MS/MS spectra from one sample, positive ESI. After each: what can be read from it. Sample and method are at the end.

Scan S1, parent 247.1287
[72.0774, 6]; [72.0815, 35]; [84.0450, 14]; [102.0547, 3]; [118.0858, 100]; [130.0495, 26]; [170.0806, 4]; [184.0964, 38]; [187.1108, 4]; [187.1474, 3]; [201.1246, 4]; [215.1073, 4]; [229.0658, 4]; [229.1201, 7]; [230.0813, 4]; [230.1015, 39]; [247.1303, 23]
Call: [M+H]+ of C10H18N2O5; best candidate, uncertain: gamma-glutamylvaline, CC(C)C(NC(=O)CCC(N)C(=O)O)C(=O)O. Class: Carboxylic acids and derivatives. (p = 0.69). tR 70 s.
Candidates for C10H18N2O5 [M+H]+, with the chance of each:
  gamma-glutamylvaline, CC(C)C(NC(=O)CCC(N)C(=O)O)C(=O)O, p=0.69
  2-amino-5-[[(1S)-1-carboxybutyl]amino]-5-oxopentanoic acid, CCCC(NC(=O)CCC(N)C(=O)O)C(=O)O, p=0.08
  none of these, p=0.23
Peak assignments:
  84.0450: C4H6NO+ loss of C6H13NO4
  118.0858: C5H12NO2+ loss of C5H7NO3
  130.0495: C5H8NO3+ loss of C5H11NO2
  184.0964: C9H14NO3+ loss of CH5NO2
  230.1015: C10H16NO5+ loss of NH3
  247.1303: C10H19N2O5+ precursor

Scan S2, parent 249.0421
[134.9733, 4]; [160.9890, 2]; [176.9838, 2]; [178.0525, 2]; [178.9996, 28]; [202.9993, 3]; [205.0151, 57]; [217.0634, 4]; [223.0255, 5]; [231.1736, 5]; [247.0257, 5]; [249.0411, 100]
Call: Reads as iron adduct ion (FeC8H17O5+). (p = 0.78). tR 96 s.

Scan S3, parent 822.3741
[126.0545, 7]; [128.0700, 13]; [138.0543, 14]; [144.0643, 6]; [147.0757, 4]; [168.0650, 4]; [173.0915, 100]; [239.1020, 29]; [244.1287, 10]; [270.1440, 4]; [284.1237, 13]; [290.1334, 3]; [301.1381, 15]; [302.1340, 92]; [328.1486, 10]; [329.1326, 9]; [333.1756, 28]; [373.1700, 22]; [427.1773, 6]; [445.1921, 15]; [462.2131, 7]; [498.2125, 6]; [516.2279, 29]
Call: Tentative composition C33H56N7O17+. (p = 0.69). tR 81 s.
Peak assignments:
  126.0545: C6H8NO2+
  128.0700: C6H10NO2+
  138.0543: C7H8NO2+
  144.0643: C6H10NO3+
  147.0757: C5H11N2O3+
  168.0650: C8H10NO3+
  173.0915: C7H13N2O3+
  301.1381: C13H21N2O6+
  328.1486: C14H22N3O6+
  329.1326: C14H21N2O7+
  333.1756: C13H25N4O6+
  373.1700: C15H25N4O7+
  462.2131: C13H32N7O11+
  516.2279: C21H34N5O10+

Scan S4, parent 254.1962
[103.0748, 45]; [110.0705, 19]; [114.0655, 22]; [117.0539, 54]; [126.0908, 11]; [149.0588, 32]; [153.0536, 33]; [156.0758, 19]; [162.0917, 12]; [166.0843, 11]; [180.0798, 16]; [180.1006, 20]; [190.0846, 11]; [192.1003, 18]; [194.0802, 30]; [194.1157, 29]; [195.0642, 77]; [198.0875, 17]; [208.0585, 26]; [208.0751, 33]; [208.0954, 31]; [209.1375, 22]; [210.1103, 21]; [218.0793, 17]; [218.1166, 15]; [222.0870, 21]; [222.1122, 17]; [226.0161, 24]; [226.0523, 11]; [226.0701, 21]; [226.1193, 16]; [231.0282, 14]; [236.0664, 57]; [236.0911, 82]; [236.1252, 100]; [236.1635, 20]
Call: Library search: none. No confident formula. Mass differences fit C2H7N to 209.1375. By mass alone: 114.0655 C4H8N3O+, 110.0705 C5H8N3+. Possible markers: 110.0705 (histidine immonium). tR 72 s.

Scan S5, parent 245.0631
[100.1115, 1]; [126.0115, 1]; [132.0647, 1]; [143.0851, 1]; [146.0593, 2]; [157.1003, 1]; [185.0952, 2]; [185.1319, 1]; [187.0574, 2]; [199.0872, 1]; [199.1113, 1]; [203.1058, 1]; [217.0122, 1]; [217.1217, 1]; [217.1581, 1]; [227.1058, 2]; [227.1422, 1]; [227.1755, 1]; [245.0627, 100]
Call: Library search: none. No confident formula. By mass alone: 157.1003 C12H13+, 143.0851 C11H11+. tR 99 s.

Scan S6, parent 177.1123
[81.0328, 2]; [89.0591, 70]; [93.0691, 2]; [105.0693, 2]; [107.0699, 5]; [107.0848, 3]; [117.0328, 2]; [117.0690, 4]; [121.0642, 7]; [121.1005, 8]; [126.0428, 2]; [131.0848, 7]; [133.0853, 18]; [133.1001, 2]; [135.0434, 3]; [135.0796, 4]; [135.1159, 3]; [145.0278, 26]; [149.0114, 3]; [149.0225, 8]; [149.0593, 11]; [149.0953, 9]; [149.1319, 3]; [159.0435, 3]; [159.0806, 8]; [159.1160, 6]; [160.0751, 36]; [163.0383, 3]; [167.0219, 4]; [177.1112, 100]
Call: Tentative composition C8H17O4+. tR 96 s.

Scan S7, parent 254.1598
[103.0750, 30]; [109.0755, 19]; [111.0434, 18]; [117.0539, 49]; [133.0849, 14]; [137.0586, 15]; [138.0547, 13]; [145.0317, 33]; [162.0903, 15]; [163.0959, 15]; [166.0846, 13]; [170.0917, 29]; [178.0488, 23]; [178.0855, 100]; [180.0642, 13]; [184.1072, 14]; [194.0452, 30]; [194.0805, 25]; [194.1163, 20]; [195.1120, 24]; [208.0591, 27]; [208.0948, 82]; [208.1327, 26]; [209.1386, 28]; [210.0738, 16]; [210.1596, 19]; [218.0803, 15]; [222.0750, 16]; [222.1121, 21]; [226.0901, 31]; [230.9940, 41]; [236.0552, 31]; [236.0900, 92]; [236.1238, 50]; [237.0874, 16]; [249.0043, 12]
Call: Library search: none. No confident formula. Mass differences fit C3H9NO2 to 163.0959. By mass alone: 170.0917 C7H12N3O2+, 163.0959 C7H15O4+, 133.0849 C6H13O3+, 109.0755 C6H9N2+, 103.0750 C5H11O2+. tR 99 s.

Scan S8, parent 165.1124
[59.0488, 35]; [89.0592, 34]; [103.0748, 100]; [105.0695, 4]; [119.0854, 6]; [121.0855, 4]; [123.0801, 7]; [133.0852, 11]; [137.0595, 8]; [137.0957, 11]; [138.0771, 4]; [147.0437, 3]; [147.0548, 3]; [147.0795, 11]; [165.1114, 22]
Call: Likely Triethylene glycol monomethyl ether, COCCOCCOCCO (C7H16O4, [M+H]+). (p = 0.72). tR 118 s.
Candidates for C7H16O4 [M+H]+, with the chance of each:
  Triethylene glycol monomethyl ether, COCCOCCOCCO, p=0.72
  none of these, p=0.28
Peak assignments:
  59.0488: C3H7O+ loss of C4H10O3
  89.0592: C4H9O2+ loss of C3H8O2
  103.0748: C5H11O2+ loss of C2H6O2
  133.0852: C6H13O3+ loss of CH4O
  165.1114: C7H17O4+ precursor

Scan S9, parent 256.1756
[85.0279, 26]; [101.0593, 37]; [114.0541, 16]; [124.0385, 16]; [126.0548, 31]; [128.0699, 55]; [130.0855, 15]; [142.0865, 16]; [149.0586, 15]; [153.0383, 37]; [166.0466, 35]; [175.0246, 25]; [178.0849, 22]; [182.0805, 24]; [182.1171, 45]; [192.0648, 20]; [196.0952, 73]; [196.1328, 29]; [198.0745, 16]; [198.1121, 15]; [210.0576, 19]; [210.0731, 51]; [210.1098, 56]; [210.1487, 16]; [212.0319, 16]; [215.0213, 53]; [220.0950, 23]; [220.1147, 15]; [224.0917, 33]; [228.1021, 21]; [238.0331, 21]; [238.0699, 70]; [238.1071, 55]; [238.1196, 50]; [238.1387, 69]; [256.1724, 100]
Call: Tentative composition C10H26NO6+. This ion alone may not settle the call. tR 107 s.

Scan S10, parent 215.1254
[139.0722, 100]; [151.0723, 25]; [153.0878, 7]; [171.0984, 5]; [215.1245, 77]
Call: [M+H]+ of C7H14N6O2; a weak lead is 2-N,4-N-bis(methoxymethyl)-1,3,5-triazine-2,4,6-triamine, COCNc1nc(N)nc(NCOC)n1 or something close to it. (p = 0.51). tR 90 s.
Candidates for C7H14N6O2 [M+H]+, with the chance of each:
  2-N,2-N-bis(methoxymethyl)-1,3,5-triazine-2,4,6-triamine, COCN(COC)c1nc(N)nc(N)n1, p=0.30
  2-N,4-N-bis(methoxymethyl)-1,3,5-triazine-2,4,6-triamine, COCNc1nc(N)nc(NCOC)n1, p=0.30
  none of these, p=0.40

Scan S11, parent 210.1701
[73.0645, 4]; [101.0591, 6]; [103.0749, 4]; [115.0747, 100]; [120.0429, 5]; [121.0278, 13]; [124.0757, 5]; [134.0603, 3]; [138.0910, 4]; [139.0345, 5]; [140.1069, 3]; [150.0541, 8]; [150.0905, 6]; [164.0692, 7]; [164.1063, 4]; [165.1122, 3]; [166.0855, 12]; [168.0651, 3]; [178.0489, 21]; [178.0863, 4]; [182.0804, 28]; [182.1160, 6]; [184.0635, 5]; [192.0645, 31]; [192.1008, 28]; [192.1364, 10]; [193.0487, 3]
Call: Tentative composition C9H24NO4+. This ion alone may not settle the call. tR 117 s.

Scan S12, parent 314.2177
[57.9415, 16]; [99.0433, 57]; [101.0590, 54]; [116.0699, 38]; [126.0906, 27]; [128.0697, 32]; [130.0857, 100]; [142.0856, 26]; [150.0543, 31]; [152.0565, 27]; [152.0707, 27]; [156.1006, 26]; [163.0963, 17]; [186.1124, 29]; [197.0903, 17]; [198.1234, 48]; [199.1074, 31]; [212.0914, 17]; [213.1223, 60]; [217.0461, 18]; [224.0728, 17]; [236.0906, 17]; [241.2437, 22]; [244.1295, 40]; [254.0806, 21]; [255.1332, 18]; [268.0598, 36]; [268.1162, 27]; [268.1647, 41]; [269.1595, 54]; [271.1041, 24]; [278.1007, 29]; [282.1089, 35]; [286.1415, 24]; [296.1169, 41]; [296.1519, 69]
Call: Tentative composition C13H32NO7+. This scan alone may not settle the call. tR 114 s.

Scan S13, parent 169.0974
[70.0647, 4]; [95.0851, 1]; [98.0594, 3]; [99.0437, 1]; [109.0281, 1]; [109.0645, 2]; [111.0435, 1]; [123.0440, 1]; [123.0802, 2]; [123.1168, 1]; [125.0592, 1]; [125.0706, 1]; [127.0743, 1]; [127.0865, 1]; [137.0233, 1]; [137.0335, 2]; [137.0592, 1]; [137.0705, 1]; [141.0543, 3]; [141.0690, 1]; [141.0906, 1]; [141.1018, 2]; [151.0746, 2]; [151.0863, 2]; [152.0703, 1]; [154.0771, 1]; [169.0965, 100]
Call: C8H13N2O2+; most likely C8H12N2O2 as [M+H]+. No structure assigned. (p = 0.84). tR 84 s.
Candidates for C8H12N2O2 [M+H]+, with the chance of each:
  Cyclo(-Ala-Pro), CC1N=C(O)C2CCCN2C1=O, p=0.42
  CN1CC(=O)C2CCCN2C1=O, p=0.03
  none of these, p=0.55
Peak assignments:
  70.0647: C4H8N+ loss of C4H5NO2
  95.0851: C7H11+ loss of CH2N2O2
  98.0594: C5H8NO+ loss of C3H5NO
  99.0437: C5H7O2+ loss of C3H6N2
  109.0281: C6H5O2+ loss of C2H8N2
  109.0645: C7H9O+ loss of CH4N2O
  111.0435: C6H7O2+ loss of C2H6N2
  123.0440: C7H7O2+ loss of CH6N2
  125.0592: C7H9O2+ loss of CH4N2
  125.0706: C6H9N2O+ loss of C2H4O
  127.0743: C7H11O2+ loss of CH2N2
  127.0865: C6H11N2O+ loss of C2H2O
  137.0705: C7H9N2O+ loss of CH4O
  141.1018: C7H13N2O+ loss of CO
  151.0863: C8H11N2O+ loss of H2O
  152.0703: C8H10NO2+ loss of NH3
  169.0965: C8H13N2O2+ precursor

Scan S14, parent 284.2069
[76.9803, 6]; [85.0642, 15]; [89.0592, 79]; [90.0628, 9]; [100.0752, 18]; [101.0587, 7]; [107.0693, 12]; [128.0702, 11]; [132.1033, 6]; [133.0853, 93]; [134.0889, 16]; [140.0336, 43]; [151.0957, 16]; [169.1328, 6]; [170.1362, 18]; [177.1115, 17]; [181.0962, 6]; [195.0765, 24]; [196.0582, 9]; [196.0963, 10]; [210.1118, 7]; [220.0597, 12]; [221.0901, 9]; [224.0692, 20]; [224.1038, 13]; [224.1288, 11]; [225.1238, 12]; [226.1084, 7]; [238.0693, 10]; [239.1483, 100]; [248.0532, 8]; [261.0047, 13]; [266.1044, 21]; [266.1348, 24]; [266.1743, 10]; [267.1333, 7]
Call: C12H30NO6+; most likely C12H26O6 as [M+NH4]+. No structure assigned. This scan alone may not settle the call. (p = 0.86). tR 76 s.
Candidates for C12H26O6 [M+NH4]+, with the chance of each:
  3,6,9,12,15-Pentaoxaheptadecan-1-ol, CCOCCOCCOCCOCCOCCO, p=0.49
  none of these, p=0.51
Peak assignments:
  85.0642: C5H9O+ loss of C7H21NO5
  89.0592: C4H9O2+ loss of C8H21NO4
  101.0587: C5H9O2+ loss of C7H21NO4
  107.0693: C4H11O3+ loss of C8H19NO3
  133.0853: C6H13O3+ loss of C6H17NO3
  151.0957: C6H15O4+ loss of C6H15NO2
  239.1483: C10H23O6+ loss of C2H7N

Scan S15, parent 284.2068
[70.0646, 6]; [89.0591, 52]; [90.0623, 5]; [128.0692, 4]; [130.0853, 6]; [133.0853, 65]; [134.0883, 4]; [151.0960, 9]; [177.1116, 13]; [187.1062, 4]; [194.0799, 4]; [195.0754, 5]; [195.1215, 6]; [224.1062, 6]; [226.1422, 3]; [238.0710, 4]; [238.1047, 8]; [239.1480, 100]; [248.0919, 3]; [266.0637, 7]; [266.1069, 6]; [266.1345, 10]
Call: C12H30NO6+; most likely C12H26O6 as [M+NH4]+. No structure assigned. (p = 0.90). tR 101 s.
Candidates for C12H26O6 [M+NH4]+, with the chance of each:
  3,6,9,12,15-Pentaoxaheptadecan-1-ol, CCOCCOCCOCCOCCOCCO, p=0.41
  none of these, p=0.59
Peak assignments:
  89.0591: C4H9O2+ loss of C8H21NO4
  133.0853: C6H13O3+ loss of C6H17NO3
  151.0960: C6H15O4+ loss of C6H15NO2
  195.1215: C8H19O5+ loss of C4H11NO
  239.1480: C10H23O6+ loss of C2H7N

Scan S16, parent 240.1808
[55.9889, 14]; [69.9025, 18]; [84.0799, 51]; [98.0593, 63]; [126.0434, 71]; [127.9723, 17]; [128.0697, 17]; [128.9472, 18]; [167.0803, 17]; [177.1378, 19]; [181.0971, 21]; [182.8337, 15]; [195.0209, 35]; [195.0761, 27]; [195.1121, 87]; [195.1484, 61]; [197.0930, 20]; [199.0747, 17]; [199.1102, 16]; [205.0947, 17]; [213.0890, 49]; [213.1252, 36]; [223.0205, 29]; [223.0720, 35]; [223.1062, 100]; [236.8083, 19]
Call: The ion is C10H26NO5+. This scan alone may not settle the call. Some main peaks are unassigned, so the spectrum may be mixed. tR 94 s.

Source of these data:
Source given for the study: environmental samples
Instrument: LTQ Orbitrap Elite
Sample: latitude and longitude as deposited: 32.55 N, 117.08 W; method: LC-MS/MS positive mode, LTQ Orbitrap Elite; material: seawater or river water; setting: river water (Tijuana River); extract: PPL solid-phase extraction; site: Tijuana River
Project: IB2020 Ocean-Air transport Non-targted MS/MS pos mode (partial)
